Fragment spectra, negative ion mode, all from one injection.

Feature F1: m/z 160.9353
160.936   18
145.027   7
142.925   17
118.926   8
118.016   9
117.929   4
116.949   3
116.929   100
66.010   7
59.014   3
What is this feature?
Reads as inorganic or metal-containing ion. The spectrum may be mixed. Retention 2.8 min. Energy setting: 40.

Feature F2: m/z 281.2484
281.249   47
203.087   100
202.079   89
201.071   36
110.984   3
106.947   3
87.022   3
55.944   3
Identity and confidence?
The ion is C18H33O2-. Much of the strong signal is not assigned to this ion. Retention 2.9 min. Energy setting: 40.

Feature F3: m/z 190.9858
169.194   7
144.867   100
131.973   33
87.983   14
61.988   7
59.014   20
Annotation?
Reads as inorganic or metal-containing ion. Retention 2.9 min. Energy setting: 40.

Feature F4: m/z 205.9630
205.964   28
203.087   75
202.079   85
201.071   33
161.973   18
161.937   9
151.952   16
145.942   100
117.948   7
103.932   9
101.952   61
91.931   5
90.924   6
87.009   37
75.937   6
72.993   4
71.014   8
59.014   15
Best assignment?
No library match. Formula: undetermined. Neutral losses: CO2 to 161.973, C2H4O2 to 145.942. Retention 2.9 min. Energy setting: 40.

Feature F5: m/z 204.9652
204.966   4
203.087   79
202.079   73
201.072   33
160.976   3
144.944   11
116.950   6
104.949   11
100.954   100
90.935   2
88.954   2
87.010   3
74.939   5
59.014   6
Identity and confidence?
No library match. Formula: undetermined. Neutral losses: C2H4O2 to 144.944. Retention 2.9 min. Energy setting: 40.

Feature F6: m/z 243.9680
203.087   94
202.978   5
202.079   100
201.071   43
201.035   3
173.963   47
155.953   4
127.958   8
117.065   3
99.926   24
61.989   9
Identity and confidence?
Reads as metal adduct ion. Retention 2.9 min. Energy setting: 40.

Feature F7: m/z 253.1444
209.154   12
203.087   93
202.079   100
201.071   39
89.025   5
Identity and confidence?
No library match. Formula: undetermined. The spectrum may be mixed. Retention 2.9 min. Energy setting: 40.

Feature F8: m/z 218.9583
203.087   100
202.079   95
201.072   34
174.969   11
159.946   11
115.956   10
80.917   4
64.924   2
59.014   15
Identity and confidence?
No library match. Formula: undetermined. Neutral losses: CO2 to 174.969. Retention 2.9 min. Energy setting: 40.

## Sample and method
MS platform: Thermo Orbitrap Exploris 120
Run details: run type: pooled QC; chromatography: HILIC; Atlantis Premier BEH Z-HILIC Column (2.1 × 100 mm, 1.7 μm); material: Colon
Study: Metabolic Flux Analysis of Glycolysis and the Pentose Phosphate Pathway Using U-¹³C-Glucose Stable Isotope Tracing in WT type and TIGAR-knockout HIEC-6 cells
